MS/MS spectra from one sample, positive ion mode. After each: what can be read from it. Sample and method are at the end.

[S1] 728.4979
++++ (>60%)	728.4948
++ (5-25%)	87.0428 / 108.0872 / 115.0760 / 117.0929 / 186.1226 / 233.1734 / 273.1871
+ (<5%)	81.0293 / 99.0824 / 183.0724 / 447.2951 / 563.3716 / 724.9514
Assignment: By mass alone: 115.0760 C6H11O2+. No formula scored well. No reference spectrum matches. RT 484 s.

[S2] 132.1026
++++ (>60%)	86.0966 [C5H12N+ (CH2O2 lost)]
+++ (25-60%)	106.0147 / 132.1023 [C6H14NO2+ precursor]
++ (5-25%)	89.0008 / 92.8930 / 92.9069 / 97.0082 / 110.9611 / 111.0205 / 115.9479 / 115.9664 / 119.9560
+ (<5%)	87.0999 / 118.0357
Assignment: Tentatively Leucine, CC(C)CC(N)C(=O)O or a related isomer (C6H13NO2, [M+H]+). Class: Carboxylic acids and derivatives. A better scan would help confirm this. (p = 0.55). RT 473 s.
Candidates for C6H13NO2 [M+H]+, with the chance of each: Leucine, CC(C)CC(N)C(=O)O 0.55; Isoleucine, CCC(C)C(N)C(=O)O 0.10; something else 0.35

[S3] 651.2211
++++ (>60%)	337.1068 [C18H18NaO5+]
++ (5-25%)	101.0957 [C6H13O+] / 115.0553 [C9H7+] / 161.0834 / 166.0940 / 338.1093 / 339.1131 / 648.4012 / 648.4420 / 649.4834
+ (<5%)	87.0470 / 264.2661 / 505.3470 / 620.4160
Assignment: Ion formula probably C36H36NaO10+. A better scan would help confirm this. (p = 0.79). RT 472 s.

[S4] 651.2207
++++ (>60%)	337.1060 [C18H18NaO5+]
+++ (25-60%)	338.1083
++ (5-25%)	81.0316 [C3H6NaO+] / 101.0963 [C6H13O+] / 117.0919 [C6H13O2+] / 137.1086 / 143.1151 / 175.1350 / 299.0594 / 339.1146 / 597.8967 / 648.3600 / 648.4154 / 649.3537
Assignment: Ion formula probably C36H36NaO10+. A better scan would help confirm this. (p = 0.81). RT 475 s.

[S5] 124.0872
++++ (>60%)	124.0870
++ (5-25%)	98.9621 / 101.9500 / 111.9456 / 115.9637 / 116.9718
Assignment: Ion C6H10N3+, likely [M+H]+ of C6H9N3; structure open. RT 470 s.

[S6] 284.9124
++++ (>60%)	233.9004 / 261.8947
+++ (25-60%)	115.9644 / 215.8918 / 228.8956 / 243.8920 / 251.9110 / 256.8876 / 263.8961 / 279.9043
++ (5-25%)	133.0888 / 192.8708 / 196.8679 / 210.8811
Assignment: Reads as inorganic or metal-containing ion. (p = 0.65). RT 484 s.

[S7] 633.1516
++++ (>60%)	633.1533 [C33H31Cl2N4O3S+ precursor]
+++ (25-60%)	225.0457
++ (5-25%)	191.9982 [C7H8Cl2NO+] / 209.0246 / 221.1426 / 227.0292 / 251.1266 [C12H17N3O3+•] / 251.9780 [C7H8Cl2N3OS+] / 265.0216 / 291.1674 / 357.0694 / 547.6556 / 561.6864 / 631.4744
Assignment: Ion formula probably C33H31Cl2N4O3S+. A better scan would help confirm this. (p = 0.73). RT 476 s.

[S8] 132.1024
++++ (>60%)	86.0972 [C5H12N+ (CH2O2 lost)]
++ (5-25%)	86.0063 / 87.0989 / 88.0046 / 89.0022 / 97.0086 / 98.0045 / 101.0082 / 102.0104 / 115.9635 / 117.9758 / 120.0164 / 132.1032 [C6H14NO2+ precursor]
+ (<5%)	111.8854
Assignment: Tentatively Leucine, CC(C)CC(N)C(=O)O or a related isomer (C6H13NO2, [M+H]+). Class: Carboxylic acids and derivatives. (p = 0.51). RT 486 s.
Candidates for C6H13NO2 [M+H]+, with the chance of each: Leucine, CC(C)CC(N)C(=O)O 0.51; Isoleucine, CCC(C)C(N)C(=O)O 0.07; something else 0.42

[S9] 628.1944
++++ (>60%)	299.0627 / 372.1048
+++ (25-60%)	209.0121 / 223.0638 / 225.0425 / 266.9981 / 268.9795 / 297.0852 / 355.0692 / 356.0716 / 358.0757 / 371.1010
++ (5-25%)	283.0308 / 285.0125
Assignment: Reads as siloxane background ion. A better scan would help confirm this. (p = 0.93). RT 476 s.

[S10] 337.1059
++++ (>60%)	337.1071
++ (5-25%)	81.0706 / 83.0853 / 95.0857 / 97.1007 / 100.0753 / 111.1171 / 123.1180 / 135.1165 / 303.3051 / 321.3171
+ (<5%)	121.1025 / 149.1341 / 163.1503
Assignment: Ion formula probably C18H18NaO5+. A better scan would help confirm this. RT 487 s.

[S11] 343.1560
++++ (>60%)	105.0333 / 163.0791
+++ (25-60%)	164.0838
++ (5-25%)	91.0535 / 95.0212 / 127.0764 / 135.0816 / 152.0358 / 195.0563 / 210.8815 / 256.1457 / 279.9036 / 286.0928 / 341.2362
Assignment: Tentatively Di(propylene glycol) dibenzoate, CC(COCC(C)OC(=O)c1ccccc1)OC(=O)c1ccccc1 (C20H22O5, [M+H]+). Much of the strong signal is not assigned to this ion. RT 464 s.

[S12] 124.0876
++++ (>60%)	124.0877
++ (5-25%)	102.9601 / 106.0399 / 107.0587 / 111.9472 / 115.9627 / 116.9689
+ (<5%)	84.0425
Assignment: Ion formula C6H10N3+; adduct and structure open. A better scan would help confirm this. RT 485 s.

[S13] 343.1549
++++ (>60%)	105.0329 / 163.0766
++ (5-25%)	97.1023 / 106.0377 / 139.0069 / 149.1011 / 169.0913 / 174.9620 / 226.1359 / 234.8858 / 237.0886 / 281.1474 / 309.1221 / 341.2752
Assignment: [M+H]+ of C20H22O5; probably Di(propylene glycol) dibenzoate, CC(COCC(C)OC(=O)c1ccccc1)OC(=O)c1ccccc1 or a near isomer. RT 463 s.

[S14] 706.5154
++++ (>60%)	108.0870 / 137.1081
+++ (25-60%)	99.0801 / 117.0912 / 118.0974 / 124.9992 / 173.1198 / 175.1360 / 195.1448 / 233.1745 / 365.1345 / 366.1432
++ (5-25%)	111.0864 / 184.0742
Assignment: By mass alone: 137.1081 C8H13N2+, 118.0974 C4H12N3O+. No formula scored well. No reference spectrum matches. RT 483 s.

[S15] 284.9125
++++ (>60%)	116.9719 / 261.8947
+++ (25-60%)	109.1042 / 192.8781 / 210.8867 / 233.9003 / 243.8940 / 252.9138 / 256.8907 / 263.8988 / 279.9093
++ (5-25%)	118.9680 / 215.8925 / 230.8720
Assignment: Reads as inorganic or metal-containing ion. (p = 0.65). RT 485 s.

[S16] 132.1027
++++ (>60%)	86.0972 [C5H12N+ (CH2O2 lost)]
++ (5-25%)	87.1010 / 98.0061 / 103.9526 / 115.9647 / 125.9567 / 132.1032 [C6H14NO2+ precursor]
+ (<5%)	113.9391
Assignment: Tentatively Leucine, CC(C)CC(N)C(=O)O or a related isomer (C6H13NO2, [M+H]+). Class: Carboxylic acids and derivatives. (p = 0.51). RT 480 s.
Candidates for C6H13NO2 [M+H]+, with the chance of each: Leucine, CC(C)CC(N)C(=O)O 0.51; Isoleucine, CCC(C)C(N)C(=O)O 0.07; something else 0.42

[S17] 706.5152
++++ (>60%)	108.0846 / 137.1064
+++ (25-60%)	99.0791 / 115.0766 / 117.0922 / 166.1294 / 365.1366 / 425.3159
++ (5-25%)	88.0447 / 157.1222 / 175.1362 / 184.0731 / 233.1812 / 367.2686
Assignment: By mass alone: 117.0922 C6H13O2+, 115.0766 C6H11O2+. No formula scored well. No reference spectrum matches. RT 484 s.

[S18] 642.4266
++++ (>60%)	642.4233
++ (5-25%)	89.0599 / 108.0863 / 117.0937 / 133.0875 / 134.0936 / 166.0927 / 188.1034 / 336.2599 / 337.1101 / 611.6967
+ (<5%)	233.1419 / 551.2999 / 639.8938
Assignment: By mass alone: 89.0599 C4H9O2+. Possible markers: 89.0599 (polyethylene glycol unit). No formula scored well. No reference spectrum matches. RT 470 s.

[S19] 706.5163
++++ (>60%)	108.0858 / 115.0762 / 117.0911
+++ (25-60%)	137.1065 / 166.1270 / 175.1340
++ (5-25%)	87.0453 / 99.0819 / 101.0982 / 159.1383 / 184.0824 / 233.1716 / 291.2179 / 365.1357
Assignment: By mass alone: 115.0762 C6H11O2+. No formula scored well. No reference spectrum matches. RT 485 s.

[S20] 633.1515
++++ (>60%)	633.1533 [C33H31Cl2N4O3S+ precursor]
++ (5-25%)	167.0535 [C9H11OS+] / 357.0750 / 373.0928
+ (<5%)	91.0560 / 109.1036 / 162.9917 [C4H4ClN2O3+] / 223.0637 [C11H12ClN2O+] / 225.0586 / 300.0584 / 319.2355 / 355.0734 [C15H17Cl2N4O2+] / 356.0642 / 430.0855
Assignment: Ion formula probably C33H31Cl2N4O3S+. A better scan would help confirm this. (p = 0.73). RT 474 s.

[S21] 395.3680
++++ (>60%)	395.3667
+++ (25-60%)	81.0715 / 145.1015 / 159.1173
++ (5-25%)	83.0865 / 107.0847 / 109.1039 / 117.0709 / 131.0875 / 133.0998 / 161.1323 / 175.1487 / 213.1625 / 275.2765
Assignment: Ion formula probably C29H47+. RT 488 s.

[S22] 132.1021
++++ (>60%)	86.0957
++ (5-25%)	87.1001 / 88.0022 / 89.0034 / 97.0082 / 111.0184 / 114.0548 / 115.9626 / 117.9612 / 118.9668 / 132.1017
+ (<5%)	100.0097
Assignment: Ion formula C6H14NO2+; adduct and structure open. A better scan would help confirm this. RT 485 s.

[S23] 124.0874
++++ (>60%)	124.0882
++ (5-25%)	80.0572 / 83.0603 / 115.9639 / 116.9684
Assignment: Ion formula probably C6H10N3+. RT 471 s.

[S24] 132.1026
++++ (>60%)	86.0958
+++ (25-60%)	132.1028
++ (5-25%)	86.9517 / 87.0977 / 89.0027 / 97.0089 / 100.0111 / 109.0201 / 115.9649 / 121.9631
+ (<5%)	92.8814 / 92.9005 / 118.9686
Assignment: Ion formula C6H14NO2+; adduct and structure open. A better scan would help confirm this. RT 481 s.

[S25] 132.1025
++++ (>60%)	86.0966 [C5H12N+ (CH2O2 lost)]
+++ (25-60%)	115.9637
++ (5-25%)	92.9054 / 97.0091 / 111.0212 / 132.1027 [C6H14NO2+ precursor]
+ (<5%)	84.9915 / 86.0355 / 87.8877 / 98.0078 / 110.9550 / 112.9624 / 116.9748 / 120.0259
Assignment: Tentatively Leucine, CC(C)CC(N)C(=O)O or a related isomer (C6H13NO2, [M+H]+). Class: Carboxylic acids and derivatives. (p = 0.51). RT 477 s.
Candidates for C6H13NO2 [M+H]+, with the chance of each: Leucine, CC(C)CC(N)C(=O)O 0.51; Isoleucine, CCC(C)C(N)C(=O)O 0.07; something else 0.42

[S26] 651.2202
++++ (>60%)	337.1062 [C18H18NaO5+]
++ (5-25%)	87.0437 [C4H7O2+] / 338.1122 / 421.9072 / 620.4154 / 620.9211 / 647.4240 / 648.4211
+ (<5%)	115.0733 / 157.1265 / 175.1337 [C9H19O3+] / 272.1274 / 301.3089 / 571.3459
Assignment: Ion formula probably C36H36NaO10+. A better scan would help confirm this. (p = 0.79). RT 473 s.

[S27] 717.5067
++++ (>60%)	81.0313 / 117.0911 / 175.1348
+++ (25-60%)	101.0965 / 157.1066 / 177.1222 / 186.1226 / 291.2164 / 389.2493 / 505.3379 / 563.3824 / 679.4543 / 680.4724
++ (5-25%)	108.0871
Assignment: By mass alone: 101.0965 C6H13O+. No formula scored well. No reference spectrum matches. RT 484 s.

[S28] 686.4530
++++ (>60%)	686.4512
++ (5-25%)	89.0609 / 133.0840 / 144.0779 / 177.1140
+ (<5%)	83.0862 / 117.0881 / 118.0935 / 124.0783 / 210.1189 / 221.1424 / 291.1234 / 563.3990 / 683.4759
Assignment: By mass alone: 89.0609 C4H9O2+, 83.0862 C6H11+. Possible markers: 89.0609 (polyethylene glycol unit). No formula scored well. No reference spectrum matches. RT 467 s.

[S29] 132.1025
++++ (>60%)	86.0973 [C5H12N+ (CH2O2 lost)]
+++ (25-60%)	132.1019 [C6H14NO2+ precursor]
++ (5-25%)	88.0052 / 97.0089 / 98.0063 / 100.0135 / 106.0145 / 109.0204 / 110.0181 / 111.0209 / 115.9659 / 116.9766 / 118.9690
+ (<5%)	88.1052
Assignment: Tentatively Leucine, CC(C)CC(N)C(=O)O or a related isomer (C6H13NO2, [M+H]+). Class: Carboxylic acids and derivatives. A better scan would help confirm this. (p = 0.55). RT 479 s.
Candidates for C6H13NO2 [M+H]+, with the chance of each: Leucine, CC(C)CC(N)C(=O)O 0.55; Isoleucine, CCC(C)C(N)C(=O)O 0.10; something else 0.35

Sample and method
Organism or sample type: Homo sapiens
Mass spectrometer: maXis
Preparation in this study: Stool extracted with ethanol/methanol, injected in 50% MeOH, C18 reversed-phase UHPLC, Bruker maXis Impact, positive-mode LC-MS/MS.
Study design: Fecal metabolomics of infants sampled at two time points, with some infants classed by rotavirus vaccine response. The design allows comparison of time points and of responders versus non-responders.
Recent antibiotic use: <1 week
Material: stool
Extract: ethanol extraction
Data set: CMI - UVA Fecal Metabolomics 10.11.2018
Tags: CMI, GNPS, Fecal, Metabolomics
Repository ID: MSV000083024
